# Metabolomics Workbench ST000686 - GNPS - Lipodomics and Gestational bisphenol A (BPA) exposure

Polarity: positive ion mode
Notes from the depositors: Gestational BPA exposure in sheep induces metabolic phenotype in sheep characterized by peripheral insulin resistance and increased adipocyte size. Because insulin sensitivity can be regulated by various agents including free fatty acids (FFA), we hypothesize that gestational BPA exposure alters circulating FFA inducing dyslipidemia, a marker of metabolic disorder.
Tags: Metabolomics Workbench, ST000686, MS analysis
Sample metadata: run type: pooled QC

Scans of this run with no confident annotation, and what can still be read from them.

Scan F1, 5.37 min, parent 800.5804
184.0726 Th / 17 = C5H15NO4P+; 217.1614 Th / 1; 219.1732 Th / 1 = C15H23O+; 444.2191 Th / 1; 445.2183 Th / 1; 504.2934 Th / 1; 617.4525 Th / 3 = C34H66O7P+; 617.5123 Th / 1; 651.4156 Th / 1; 681.4319 Th / 2; 723.5392 Th / 1; 724.5450 Th / 1 = C38H79NO9P+ (loss of C6H4); 741.4531 Th / 5; 782.5707 Th / 21 = C44H81NO8P+ (loss of H2O); 783.5167 Th / 1; 797.9673 Th / 1; 798.0200 Th / 1; 800.5787 Th / 100 = precursor
Which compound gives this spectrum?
A weak lead: PC 36:3;O, C44H82NO9P, [M+H]+. Estimated probability 0.56.

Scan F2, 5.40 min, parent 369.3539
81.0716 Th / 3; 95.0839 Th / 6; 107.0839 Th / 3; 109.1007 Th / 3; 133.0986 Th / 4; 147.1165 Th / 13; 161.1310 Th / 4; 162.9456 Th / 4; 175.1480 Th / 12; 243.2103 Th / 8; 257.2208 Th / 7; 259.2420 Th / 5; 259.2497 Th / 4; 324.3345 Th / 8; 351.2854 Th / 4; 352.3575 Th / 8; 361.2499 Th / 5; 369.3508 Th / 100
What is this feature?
Ion formula probably C27H45+. May be an in-source fragment.

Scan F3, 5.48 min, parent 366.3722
70.0666 Th / 2; 88.0765 Th / 89 = C4H10NO+; 88.1124 Th / 100 = C5H14N+; 279.0945 Th / 3; 331.3341 Th / 3; 349.3474 Th / 4 = C24H45O+ (loss of NH3); 366.3734 Th / 26 = precursor
Which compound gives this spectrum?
[M+H]+ of C24H47NO; a weak lead is N-pentylnonadec-9-enamide, CCCCCCCCCC=CCCCCCCCC(=O)NCCCCC or something close to it. Estimated probability 0.51.
Structure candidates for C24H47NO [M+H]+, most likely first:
- N-pentylnonadec-9-enamide, CCCCCCCCCC=CCCCCCCCC(=O)NCCCCC: 0.15
- other: 0.85

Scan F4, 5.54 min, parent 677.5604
184.0729 Th / 47 = C5H15NO4P+; 677.5596 Th / 100 = precursor
Identity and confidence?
Likely the lipid SM 32:0;O2 (C37H77N2O6P, [M+H]+). Estimated probability 0.83.

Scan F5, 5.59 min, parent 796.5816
184.0732 Th / 38 = C5H15NO4P+; 465.2353 Th / 2; 528.4746 Th / 17 = C35H62NO2+; 613.4795 Th / 23; 652.4673 Th / 33 = C37H67NO6P+; 711.5426 Th / 100; 714.5506 Th / 7; 737.4724 Th / 39; 778.5750 Th / 88 = C45H81NO7P+ (loss of H2O)
Best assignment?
Composition C45H83NO8P+; not identified further. Likely class: Glycerophospholipids. Estimated probability 0.92.

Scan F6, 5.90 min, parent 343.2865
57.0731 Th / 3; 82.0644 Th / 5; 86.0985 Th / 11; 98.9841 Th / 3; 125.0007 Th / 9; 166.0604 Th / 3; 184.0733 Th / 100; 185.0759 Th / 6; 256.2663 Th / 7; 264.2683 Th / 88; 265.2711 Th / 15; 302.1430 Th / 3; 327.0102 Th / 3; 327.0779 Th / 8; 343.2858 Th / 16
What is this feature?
Candidate ion formulas, none certain: C21H35N4+ (43% of fragment height). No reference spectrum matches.

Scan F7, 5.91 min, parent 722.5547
86.0965 Th / 1 = C5H12N+; 184.0722 Th / 1 = C5H15NO4P+; 264.2664 Th / 1 = C18H34N+; 280.2628 Th / 2 = C18H34NO+; 346.0110 Th / 1; 462.7987 Th / 4; 502.4984 Th / 10 = C34H64NO+; 503.4993 Th / 2; 520.5078 Th / 10 = C34H66NO2+; 521.5106 Th / 2; 638.4223 Th / 1; 656.4394 Th / 1; 682.4475 Th / 4; 693.0126 Th / 7; 693.5130 Th / 5 = C40H72NO6P+•; 697.5042 Th / 1; 720.2361 Th / 1; 722.5493 Th / 100 = precursor
What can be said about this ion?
A weak lead: PC O-34:4, C42H78NO7P, [M+H-H2O]+. A better scan would help confirm this. Estimated probability 0.69.

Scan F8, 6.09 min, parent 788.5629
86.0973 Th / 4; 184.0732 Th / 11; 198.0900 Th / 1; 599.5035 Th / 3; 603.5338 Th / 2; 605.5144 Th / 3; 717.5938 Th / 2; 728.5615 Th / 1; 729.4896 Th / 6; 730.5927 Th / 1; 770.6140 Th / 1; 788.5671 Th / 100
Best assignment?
Mass differences fit C3H9N to 729.4896. Small ions: 86.0973 C5H12N+. No confident formula. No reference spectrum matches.

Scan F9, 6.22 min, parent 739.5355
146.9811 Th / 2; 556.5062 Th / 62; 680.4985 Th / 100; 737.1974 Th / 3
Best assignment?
Candidate ion formulas, none certain: C39H77N2NaO7P+ (93% of fragment height). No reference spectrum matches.

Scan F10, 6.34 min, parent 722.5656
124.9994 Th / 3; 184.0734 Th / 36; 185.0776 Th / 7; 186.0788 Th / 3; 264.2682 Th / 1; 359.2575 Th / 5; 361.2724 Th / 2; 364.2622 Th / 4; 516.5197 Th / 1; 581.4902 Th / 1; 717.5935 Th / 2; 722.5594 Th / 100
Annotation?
A weak lead: PC 31:0, C39H78NO8P, [M+H]+. The selected precursor is its M+2 isotope peak. Estimated probability 0.66.

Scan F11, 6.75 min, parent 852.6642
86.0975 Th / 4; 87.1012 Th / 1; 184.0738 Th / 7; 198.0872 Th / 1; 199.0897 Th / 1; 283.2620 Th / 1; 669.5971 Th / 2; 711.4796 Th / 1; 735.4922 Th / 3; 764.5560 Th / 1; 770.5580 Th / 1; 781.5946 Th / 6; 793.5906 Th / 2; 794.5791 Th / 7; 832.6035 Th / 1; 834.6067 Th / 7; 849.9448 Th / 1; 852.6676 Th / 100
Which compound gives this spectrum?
Mass differences fit C3H9N to 793.5906. Small ions: 86.0975 C5H12N+. No confident formula. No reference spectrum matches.

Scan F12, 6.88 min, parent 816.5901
184.0732 Th / 7 = C5H15NO4P+; 463.3292 Th / 2; 464.3346 Th / 2; 478.3286 Th / 2; 504.3446 Th / 2 = C26H51NO6P+; 506.3592 Th / 2; 550.3275 Th / 3 = C30H49NO6P+; 577.5170 Th / 2 = C37H69O4+; 611.5433 Th / 2; 633.5179 Th / 4; 651.5345 Th / 1; 666.2875 Th / 1; 674.4343 Th / 1; 674.9397 Th / 1; 688.9593 Th / 1; 757.5120 Th / 16 = C45H74O7P+ (loss of C3H9N); 813.9630 Th / 1; 816.5829 Th / 100 = precursor
Best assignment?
Ion formula probably C48H83NO7P+. Another ion of the same compound would help confirm this. Estimated probability 0.81.

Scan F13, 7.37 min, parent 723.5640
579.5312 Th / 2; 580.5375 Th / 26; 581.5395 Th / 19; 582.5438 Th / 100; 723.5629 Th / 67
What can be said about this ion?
Mass differences fit C2H8NO4P to 582.5438. Candidate ion formulas, none certain: C38H80N2O8P+ (95% of fragment height). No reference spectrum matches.

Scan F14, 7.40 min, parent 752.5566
215.1445 Th / 2; 223.0524 Th / 6; 269.2278 Th / 3 = C20H29+; 271.2059 Th / 4 = C19H27O+; 279.1172 Th / 11 = C22H15+; 294.3156 Th / 3 = C20H40N+; 297.1277 Th / 3 = C22H17O+; 361.1024 Th / 4; 361.2746 Th / 20 = C23H37O3+; 392.2936 Th / 17; 611.5435 Th / 4 = C41H71O3+; 628.5263 Th / 4; 693.5406 Th / 2 = C41H76NO5P+•; 709.5010 Th / 3 = C40H72NO7P+•; 711.2170 Th / 2; 712.2167 Th / 2; 742.5347 Th / 4; 752.5565 Th / 100 = precursor
Best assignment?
Ion formula probably C43H79NO7P+. Estimated probability 0.84.

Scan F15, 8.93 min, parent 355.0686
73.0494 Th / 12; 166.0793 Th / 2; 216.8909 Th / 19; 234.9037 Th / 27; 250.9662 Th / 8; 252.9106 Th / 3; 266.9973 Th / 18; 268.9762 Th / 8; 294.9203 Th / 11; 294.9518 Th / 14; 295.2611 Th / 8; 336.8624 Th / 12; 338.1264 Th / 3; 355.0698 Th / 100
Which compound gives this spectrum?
Likely siloxane background ion. A better scan would help confirm this. Estimated probability 0.93.

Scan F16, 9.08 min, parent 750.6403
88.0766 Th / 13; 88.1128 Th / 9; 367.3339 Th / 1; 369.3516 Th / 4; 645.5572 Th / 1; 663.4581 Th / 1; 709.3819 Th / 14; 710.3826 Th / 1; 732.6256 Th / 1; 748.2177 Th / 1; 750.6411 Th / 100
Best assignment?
Small ions: 88.1128 C5H14N+, 88.0766 C4H10NO+. No confident formula. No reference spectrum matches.

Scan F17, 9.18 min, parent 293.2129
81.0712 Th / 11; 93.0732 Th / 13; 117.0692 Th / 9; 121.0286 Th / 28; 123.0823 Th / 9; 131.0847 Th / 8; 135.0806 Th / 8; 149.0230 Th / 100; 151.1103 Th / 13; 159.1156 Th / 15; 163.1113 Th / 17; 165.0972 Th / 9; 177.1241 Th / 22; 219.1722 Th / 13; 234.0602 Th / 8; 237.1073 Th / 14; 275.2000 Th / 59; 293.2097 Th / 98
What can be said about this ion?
Ion formula probably C18H29O3+.

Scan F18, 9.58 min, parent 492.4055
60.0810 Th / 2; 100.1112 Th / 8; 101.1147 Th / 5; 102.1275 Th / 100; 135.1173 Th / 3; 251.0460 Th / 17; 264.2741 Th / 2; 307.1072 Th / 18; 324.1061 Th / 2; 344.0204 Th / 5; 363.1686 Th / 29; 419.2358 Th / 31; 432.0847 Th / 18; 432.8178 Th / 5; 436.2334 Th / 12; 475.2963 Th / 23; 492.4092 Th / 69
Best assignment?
Small ions: 102.1275 C6H16N+, 100.1112 C6H14N+. No confident formula. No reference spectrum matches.

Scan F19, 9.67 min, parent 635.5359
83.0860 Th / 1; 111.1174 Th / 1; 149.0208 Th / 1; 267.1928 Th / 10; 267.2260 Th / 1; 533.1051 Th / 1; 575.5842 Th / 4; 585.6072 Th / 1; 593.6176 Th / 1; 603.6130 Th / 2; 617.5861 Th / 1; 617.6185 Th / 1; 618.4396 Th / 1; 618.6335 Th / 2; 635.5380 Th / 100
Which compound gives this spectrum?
Small ions: 111.1174 C8H15+, 83.0860 C6H11+. No confident formula. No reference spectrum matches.

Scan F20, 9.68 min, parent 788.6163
184.0727 Th / 21 = C5H15NO4P+; 185.0759 Th / 1; 786.0775 Th / 1; 788.6178 Th / 100 = precursor
What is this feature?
C44H87NO8P+; most likely C44H86NO8P as [M+H]+. No structure assigned. Likely class: Glycerophospholipids. Estimated probability 0.92.

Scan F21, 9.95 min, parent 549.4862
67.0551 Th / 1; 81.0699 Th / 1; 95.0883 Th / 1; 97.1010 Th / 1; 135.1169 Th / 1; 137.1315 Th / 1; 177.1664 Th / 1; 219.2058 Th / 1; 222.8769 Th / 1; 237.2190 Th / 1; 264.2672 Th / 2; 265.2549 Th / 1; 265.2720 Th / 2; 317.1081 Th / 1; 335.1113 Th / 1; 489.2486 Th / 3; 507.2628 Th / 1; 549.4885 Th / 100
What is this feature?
Small ions: 135.1169 C10H15+, 97.1010 C7H13+, 81.0699 C6H9+, 67.0551 C5H7+. No confident formula. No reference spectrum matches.

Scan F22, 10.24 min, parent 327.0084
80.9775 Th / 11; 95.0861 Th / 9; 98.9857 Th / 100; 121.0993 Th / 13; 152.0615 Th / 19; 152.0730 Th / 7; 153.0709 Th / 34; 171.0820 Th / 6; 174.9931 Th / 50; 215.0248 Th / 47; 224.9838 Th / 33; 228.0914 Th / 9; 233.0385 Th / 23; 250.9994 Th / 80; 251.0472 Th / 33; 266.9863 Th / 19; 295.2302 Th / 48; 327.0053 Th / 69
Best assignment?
C9H19Cl3O4P+; most likely C9H18Cl3O4P as [M+H]+. No structure assigned.

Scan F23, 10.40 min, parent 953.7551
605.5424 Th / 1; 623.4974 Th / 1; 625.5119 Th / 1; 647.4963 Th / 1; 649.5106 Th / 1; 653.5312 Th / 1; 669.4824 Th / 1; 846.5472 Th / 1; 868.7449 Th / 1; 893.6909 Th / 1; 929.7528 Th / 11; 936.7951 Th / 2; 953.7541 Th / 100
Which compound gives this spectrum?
Composition C61H102NaO6+; not identified further. Another ion of the same compound would help confirm this.

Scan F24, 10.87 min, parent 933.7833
603.5334 Th / 40 = C39H71O4+; 604.5375 Th / 66 = C39H72O4+•; 631.5641 Th / 4 = C41H75O4+; 632.5667 Th / 10; 633.5803 Th / 46 = C41H77O4+; 634.5846 Th / 100; 635.5965 Th / 5 = C41H79O4+; 636.5986 Th / 7; 873.7813 Th / 3; 909.7888 Th / 14; 916.8245 Th / 3; 933.7859 Th / 45 = precursor
Best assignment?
Ion formula probably C61H105O6+.

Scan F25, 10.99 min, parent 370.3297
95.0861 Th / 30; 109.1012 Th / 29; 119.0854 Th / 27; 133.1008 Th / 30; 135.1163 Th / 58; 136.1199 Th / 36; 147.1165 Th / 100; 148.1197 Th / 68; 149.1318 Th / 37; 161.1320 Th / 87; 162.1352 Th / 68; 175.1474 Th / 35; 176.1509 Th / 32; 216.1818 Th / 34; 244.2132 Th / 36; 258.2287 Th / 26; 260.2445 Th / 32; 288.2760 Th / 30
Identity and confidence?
Small ions: 161.1320 C12H17+, 149.1318 C11H17+, 147.1165 C11H15+, 135.1163 C10H15+, 133.1008 C10H13+, 119.0854 C9H11+, 109.1012 C8H13+, 95.0861 C7H11+. No confident formula. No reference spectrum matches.
